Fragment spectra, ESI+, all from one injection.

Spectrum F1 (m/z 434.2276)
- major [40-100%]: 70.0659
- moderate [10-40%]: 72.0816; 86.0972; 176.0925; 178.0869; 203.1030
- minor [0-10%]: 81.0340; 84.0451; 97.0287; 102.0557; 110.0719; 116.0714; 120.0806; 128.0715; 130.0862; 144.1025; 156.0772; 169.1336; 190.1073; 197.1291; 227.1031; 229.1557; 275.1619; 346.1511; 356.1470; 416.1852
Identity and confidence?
Tentative composition C22H32N3O6+. This ion alone may not settle the call. (p = 0.83). Retention 441 s.
Assigned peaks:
  70.0659: C4H8N+
  72.0816: C4H10N+
  84.0451: C4H6NO+
  86.0972: C5H12N+
  102.0557: C4H8NO2+
  110.0719: C5H8N3+
  116.0714: C5H10NO2+
  120.0806: C8H10N+
  128.0715: C6H10NO2+
  130.0862: C6H12NO2+
  144.1025: C7H14NO2+
  156.0772: C6H10N3O2+
  169.1336: C9H17N2O+
  176.0925: C7H14NO4+
  178.0869: C10H12NO2+
  197.1291: C10H17N2O2+
  203.1030: C8H15N2O4+
  227.1031: C10H15N2O4+
  229.1557: C11H21N2O3+
  275.1619: C12H23N2O5+

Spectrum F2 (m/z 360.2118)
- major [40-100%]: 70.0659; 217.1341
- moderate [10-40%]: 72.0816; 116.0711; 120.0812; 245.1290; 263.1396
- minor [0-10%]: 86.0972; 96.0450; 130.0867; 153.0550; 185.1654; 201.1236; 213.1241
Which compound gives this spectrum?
C16H30N3O6+; most likely C16H29N3O6 as [M+H]+. No structure assigned. (p = 0.85). Retention 443 s.
Assigned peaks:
  70.0659: C4H8N+
  72.0816: C4H10N+
  86.0972: C5H12N+
  116.0711: C5H10NO2+
  120.0812: C8H10N+
  153.0550: C8H9O3+
  185.1654: C10H21N2O+
  201.1236: C9H17N2O3+
  213.1241: C10H17N2O3+
  217.1341: C13H17N2O+
  245.1290: C14H17N2O2+
  263.1396: C14H19N2O3+ (loss of C2H11NO3)

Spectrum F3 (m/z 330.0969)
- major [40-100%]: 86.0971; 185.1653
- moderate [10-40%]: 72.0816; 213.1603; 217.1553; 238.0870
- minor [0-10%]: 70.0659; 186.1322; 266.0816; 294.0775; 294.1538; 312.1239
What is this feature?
Fragments with one fitting formula: 86.0971 C5H12N+, 72.0816 C4H10N+. No confident formula. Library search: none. Retention 443 s.

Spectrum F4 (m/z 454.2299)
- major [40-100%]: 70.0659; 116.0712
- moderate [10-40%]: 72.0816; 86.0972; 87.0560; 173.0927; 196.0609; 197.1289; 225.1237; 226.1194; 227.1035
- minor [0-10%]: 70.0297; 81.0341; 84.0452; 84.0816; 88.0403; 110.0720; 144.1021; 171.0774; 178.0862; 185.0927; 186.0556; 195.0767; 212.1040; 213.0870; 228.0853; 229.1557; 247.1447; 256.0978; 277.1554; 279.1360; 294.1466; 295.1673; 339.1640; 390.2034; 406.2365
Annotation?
Fragments with one fitting formula: 173.0927 C7H13N2O3+, 144.1021 C7H14NO2+, 116.0712 C5H10NO2+, 110.0720 C5H8N3+, 87.0560 C3H7N2O+, 86.0972 C5H12N+, 84.0452 C4H6NO+, 81.0341 C5H5O+, 72.0816 C4H10N+, 70.0659 C4H8N+. Candidate ion formulas, none certain: C20H32N5O7+, score 0.11. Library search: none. Retention 442 s.

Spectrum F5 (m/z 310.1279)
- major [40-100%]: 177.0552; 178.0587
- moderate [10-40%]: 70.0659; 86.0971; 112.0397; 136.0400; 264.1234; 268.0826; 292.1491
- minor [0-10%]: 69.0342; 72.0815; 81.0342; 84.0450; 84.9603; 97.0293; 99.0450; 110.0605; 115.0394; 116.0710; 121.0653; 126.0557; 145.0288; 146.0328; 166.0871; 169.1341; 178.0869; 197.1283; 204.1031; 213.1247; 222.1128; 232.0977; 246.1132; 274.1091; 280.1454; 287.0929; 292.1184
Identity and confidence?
C15H20NO6+; most likely C15H19NO6 as [M+H]+. No structure assigned. (p = 0.84). Retention 441 s.
Assigned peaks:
  69.0342: C4H5O+
  70.0659: C4H8N+
  72.0815: C4H10N+
  81.0342: C5H5O+
  84.0450: C4H6NO+
  86.0971: C5H12N+
  97.0293: C5H5O2+
  99.0450: C5H7O2+
  110.0605: C6H8NO+
  112.0397: C5H6NO2+
  115.0394: C5H7O3+
  116.0710: C5H10NO2+
  121.0653: C8H9O+
  126.0557: C6H8NO2+
  136.0400: C7H6NO2+
  145.0288: C9H5O2+
  166.0871: C9H12NO2+
  177.0552: C10H9O3+
  178.0869: C10H12NO2+
  204.1031: C12H14NO2+
  222.1128: C12H16NO3+ (loss of C3H4O3)
  232.0977: C13H14NO3+ (loss of C2H6O3)
  246.1132: C14H16NO3+ (loss of CH2O2 + H2O)
  264.1234: C14H18NO4+ (loss of CH2O2)
  268.0826: C12H14NO6+ (loss of C3H6)
  274.1091: C15H16NO4+ (loss of 2 H2O)
  292.1184: C15H18NO5+ (loss of H2O)

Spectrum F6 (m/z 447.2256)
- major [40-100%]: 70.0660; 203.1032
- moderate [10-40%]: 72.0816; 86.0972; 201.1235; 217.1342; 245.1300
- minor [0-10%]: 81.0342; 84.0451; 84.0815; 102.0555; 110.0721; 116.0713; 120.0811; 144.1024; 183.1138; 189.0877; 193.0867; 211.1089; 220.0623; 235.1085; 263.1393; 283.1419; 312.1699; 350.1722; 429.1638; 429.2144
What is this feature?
Fragments with one fitting formula: 120.0811 C8H10N+, 116.0713 C5H10NO2+, 110.0721 C5H8N3+, 102.0555 C4H8NO2+, 86.0972 C5H12N+, 72.0816 C4H10N+, 70.0660 C4H8N+. No confident formula. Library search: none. Retention 443 s.

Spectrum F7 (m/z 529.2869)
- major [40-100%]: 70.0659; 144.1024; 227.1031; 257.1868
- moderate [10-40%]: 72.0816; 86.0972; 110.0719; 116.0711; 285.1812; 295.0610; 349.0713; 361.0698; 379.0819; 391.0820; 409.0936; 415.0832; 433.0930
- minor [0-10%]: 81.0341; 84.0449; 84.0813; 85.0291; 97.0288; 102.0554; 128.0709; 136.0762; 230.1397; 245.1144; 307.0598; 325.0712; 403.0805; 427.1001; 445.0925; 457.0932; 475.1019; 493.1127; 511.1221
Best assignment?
Fragments with one fitting formula: 144.1024 C7H14NO2+, 136.0762 C8H10NO+, 128.0709 C6H10NO2+, 116.0711 C5H10NO2+, 110.0719 C5H8N3+, 102.0554 C4H8NO2+, 97.0288 C5H5O2+, 86.0972 C5H12N+, 85.0291 C4H5O2+, 84.0813 C5H10N+, 84.0449 C4H6NO+, 81.0341 C5H5O+, 72.0816 C4H10N+, 70.0659 C4H8N+. Candidate ion formulas, none certain: C24H41N4O9+, score 0.09. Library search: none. Retention 442 s.

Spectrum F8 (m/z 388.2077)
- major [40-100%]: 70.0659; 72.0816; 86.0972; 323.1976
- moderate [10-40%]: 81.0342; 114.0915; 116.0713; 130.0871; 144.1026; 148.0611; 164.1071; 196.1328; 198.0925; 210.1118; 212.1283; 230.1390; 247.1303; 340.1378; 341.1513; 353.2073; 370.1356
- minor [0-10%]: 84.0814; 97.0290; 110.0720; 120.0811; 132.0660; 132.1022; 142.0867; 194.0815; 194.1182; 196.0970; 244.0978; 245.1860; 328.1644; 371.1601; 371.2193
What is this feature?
C17H30N3O7+; most likely C17H29N3O7 as [M+H]+. No structure assigned. (p = 0.72). Retention 442 s.
Assigned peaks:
  70.0659: C4H8N+
  72.0816: C4H10N+
  81.0342: C5H5O+
  84.0814: C5H10N+
  86.0972: C5H12N+
  97.0290: C5H5O2+
  110.0720: C5H8N3+
  114.0915: C6H12NO+
  116.0713: C5H10NO2+
  120.0811: C8H10N+
  130.0871: C6H12NO2+
  132.0660: C5H10NO3+
  132.1022: C6H14NO2+
  142.0867: C7H12NO2+
  144.1026: C7H14NO2+
  148.0611: C5H10NO4+
  164.1071: C10H14NO+
  194.0815: C10H12NO3+
  194.1182: C11H16NO2+
  196.0970: C10H14NO3+
  198.0925: C13H12NO+
  212.1283: C11H18NO3+
  230.1390: C11H20NO4+
  244.0978: C14H14NO3+
  247.1303: C10H19N2O5+

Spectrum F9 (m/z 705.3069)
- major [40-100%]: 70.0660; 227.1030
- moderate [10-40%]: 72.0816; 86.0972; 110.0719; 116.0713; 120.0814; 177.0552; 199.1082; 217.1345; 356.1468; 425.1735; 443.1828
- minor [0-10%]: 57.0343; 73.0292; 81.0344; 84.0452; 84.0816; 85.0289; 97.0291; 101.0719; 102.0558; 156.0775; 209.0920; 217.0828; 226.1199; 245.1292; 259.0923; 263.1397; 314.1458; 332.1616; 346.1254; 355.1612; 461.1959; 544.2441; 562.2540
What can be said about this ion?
Fragments with one fitting formula: 156.0775 C6H10N3O2+, 120.0814 C8H10N+, 116.0713 C5H10NO2+, 110.0719 C5H8N3+, 102.0558 C4H8NO2+, 97.0291 C5H5O2+, 86.0972 C5H12N+, 85.0289 C4H5O2+, 84.0816 C5H10N+, 84.0452 C4H6NO+, 73.0292 C3H5O2+, 72.0816 C4H10N+, 70.0660 C4H8N+. No confident formula. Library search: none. Retention 443 s.

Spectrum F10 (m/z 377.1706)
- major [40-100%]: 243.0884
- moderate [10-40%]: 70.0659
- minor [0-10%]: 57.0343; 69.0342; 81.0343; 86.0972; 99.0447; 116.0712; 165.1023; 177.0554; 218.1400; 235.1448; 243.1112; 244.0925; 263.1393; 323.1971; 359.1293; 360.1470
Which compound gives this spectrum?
Tentative composition C19H25N2O6+. This ion alone may not settle the call. (p = 0.87). Retention 442 s.
Assigned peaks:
  57.0343: C3H5O+
  69.0342: C4H5O+
  70.0659: C4H8N+
  81.0343: C5H5O+
  86.0972: C5H12N+
  99.0447: C5H7O2+
  218.1400: C10H20NO4+
  243.0884: C11H15O6+
  263.1393: C14H19N2O3+

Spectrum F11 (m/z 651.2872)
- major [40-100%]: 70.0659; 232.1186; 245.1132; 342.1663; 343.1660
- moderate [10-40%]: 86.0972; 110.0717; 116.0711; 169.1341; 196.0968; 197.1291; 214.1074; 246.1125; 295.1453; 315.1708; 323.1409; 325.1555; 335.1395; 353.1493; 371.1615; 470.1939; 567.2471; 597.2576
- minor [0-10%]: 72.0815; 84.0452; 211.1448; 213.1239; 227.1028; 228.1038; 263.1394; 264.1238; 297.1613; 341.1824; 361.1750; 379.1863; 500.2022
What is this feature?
Mass differences fit 3 H2O to 597.2576. Fragments with one fitting formula: 169.1341 C9H17N2O+, 116.0711 C5H10NO2+, 110.0717 C5H8N3+, 86.0972 C5H12N+, 84.0452 C4H6NO+, 72.0815 C4H10N+, 70.0659 C4H8N+. No confident formula. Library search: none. Retention 444 s.

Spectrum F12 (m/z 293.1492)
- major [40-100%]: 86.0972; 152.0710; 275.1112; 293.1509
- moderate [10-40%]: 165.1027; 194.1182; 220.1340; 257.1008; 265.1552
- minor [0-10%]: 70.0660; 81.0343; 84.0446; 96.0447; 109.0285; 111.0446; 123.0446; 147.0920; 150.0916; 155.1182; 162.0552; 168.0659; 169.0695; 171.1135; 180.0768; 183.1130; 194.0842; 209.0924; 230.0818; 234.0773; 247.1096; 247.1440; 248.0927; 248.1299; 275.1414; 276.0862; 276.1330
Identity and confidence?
C15H21N2O4+; most likely C15H20N2O4 as [M+H]+. No structure assigned. (p = 0.82). Retention 443 s.
Assigned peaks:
  70.0660: C4H8N+
  81.0343: C5H5O+
  86.0972: C5H12N+
  109.0285: C6H5O2+
  111.0446: C6H7O2+
  123.0446: C7H7O2+
  147.0920: C9H11N2+
  150.0916: C9H12NO+
  152.0710: C8H10NO2+
  155.1182: C8H15N2O+
  165.1027: C9H13N2O+
  168.0659: C8H10NO3+
  171.1135: C8H15N2O2+
  183.1130: C9H15N2O2+
  194.1182: C11H16NO2+ (loss of C4H5NO2)
  209.0924: C10H13N2O3+ (loss of C5H8O)
  220.1340: C13H18NO2+ (loss of C2H3NO2)
  230.0818: C13H12NO3+ (loss of C2H9NO)
  234.0773: C12H12NO4+ (loss of C3H9N)
  247.1096: C13H15N2O3+ (loss of C2H6O)
  248.0927: C13H14NO4+ (loss of C2H7N)
  248.1299: C14H18NO3+ (loss of CH3NO)
  265.1552: C14H21N2O3+ (loss of CO)
  293.1509: precursor

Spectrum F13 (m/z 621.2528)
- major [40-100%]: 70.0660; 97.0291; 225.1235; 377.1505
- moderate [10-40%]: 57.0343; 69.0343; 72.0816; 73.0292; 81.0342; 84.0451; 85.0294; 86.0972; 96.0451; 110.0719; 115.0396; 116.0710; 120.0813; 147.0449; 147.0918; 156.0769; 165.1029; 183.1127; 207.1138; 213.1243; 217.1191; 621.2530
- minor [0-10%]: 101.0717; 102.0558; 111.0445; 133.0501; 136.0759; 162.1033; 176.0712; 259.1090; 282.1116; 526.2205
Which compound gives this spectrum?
Fragments with one fitting formula: 165.1029 C9H13N2O+, 162.1033 C9H12N3+, 156.0769 C6H10N3O2+, 136.0759 C8H10NO+, 133.0501 C5H9O4+, 120.0813 C8H10N+, 116.0710 C5H10NO2+, 115.0396 C5H7O3+, 111.0445 C6H7O2+, 110.0719 C5H8N3+, 102.0558 C4H8NO2+, 101.0717 C4H9N2O+, 97.0291 C5H5O2+, 96.0451 C5H6NO+, 86.0972 C5H12N+, 84.0451 C4H6NO+, 81.0342 C5H5O+, 73.0292 C3H5O2+, 72.0816 C4H10N+, 70.0660 C4H8N+, 69.0343 C4H5O+, 57.0343 C3H5O+. Candidate ion formulas, none certain: C28H33N10O7+, score 0.10. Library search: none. Retention 441 s.

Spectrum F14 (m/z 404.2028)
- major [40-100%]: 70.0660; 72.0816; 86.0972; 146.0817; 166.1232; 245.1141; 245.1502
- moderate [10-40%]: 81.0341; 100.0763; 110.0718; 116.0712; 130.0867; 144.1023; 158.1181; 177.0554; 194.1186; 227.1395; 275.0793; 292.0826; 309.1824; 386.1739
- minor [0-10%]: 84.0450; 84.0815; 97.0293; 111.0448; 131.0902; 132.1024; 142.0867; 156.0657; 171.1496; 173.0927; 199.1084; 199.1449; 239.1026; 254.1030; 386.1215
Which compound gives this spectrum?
Candidate ion formulas, none certain: C17H30N3O8+, score 0.57. Top candidate: [M+H]+ of C17H29N3O8. If C17H30N3O8+: peaks explained: 309.1824 C16H25N2O4+, 254.1030 C12H16NO5+, 245.1502 C11H21N2O4+, 245.1141 C10H17N2O5+, 227.1395 C11H19N2O3+, 199.1449 C10H19N2O2+, 199.1084 C9H15N2O3+, 194.1186 C11H16NO2+, 177.0554 C10H9O3+, 173.0927 C7H13N2O3+, 171.1496 C9H19N2O+, 166.1232 C10H16NO+, 158.1181 C8H16NO2+, 156.0657 C7H10NO3+, 146.0817 C6H12NO3+, 144.1023 C7H14NO2+, 142.0867 C7H12NO2+, 132.1024 C6H14NO2+, 130.0867 C6H12NO2+, 116.0712 C5H10NO2+, 111.0448 C6H7O2+, 110.0718 C5H8N3+, 100.0763 C5H10NO+, 97.0293 C5H5O2+, 86.0972 C5H12N+, 84.0815 C5H10N+, 84.0450 C4H6NO+, 81.0341 C5H5O+, 72.0816 C4H10N+, 70.0660 C4H8N+. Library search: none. Retention 443 s.

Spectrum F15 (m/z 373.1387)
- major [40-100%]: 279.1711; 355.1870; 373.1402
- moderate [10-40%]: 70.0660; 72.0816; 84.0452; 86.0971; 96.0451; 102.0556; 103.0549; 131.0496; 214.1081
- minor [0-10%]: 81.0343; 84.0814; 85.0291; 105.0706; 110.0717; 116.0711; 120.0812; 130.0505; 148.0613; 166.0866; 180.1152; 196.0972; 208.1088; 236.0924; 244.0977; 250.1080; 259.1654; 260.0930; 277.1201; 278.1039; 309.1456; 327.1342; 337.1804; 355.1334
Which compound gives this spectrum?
Fragments with one fitting formula: 148.0613 C5H10NO4+, 130.0505 C5H8NO3+, 120.0812 C8H10N+, 116.0711 C5H10NO2+, 110.0717 C5H8N3+, 105.0706 C8H9+, 103.0549 C8H7+, 102.0556 C4H8NO2+, 96.0451 C5H6NO+, 86.0971 C5H12N+, 84.0452 C4H6NO+, 72.0816 C4H10N+, 70.0660 C4H8N+. No confident formula. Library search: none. Retention 443 s.

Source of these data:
Source given for the study: cereal vinegar sediment (food)
Acquired on: Q Exactive HF-X
Method: positive mode, HSS T3, Q Exactive HF-X
Extract: 80% methanol
Material: cereal vinegar sediment
Data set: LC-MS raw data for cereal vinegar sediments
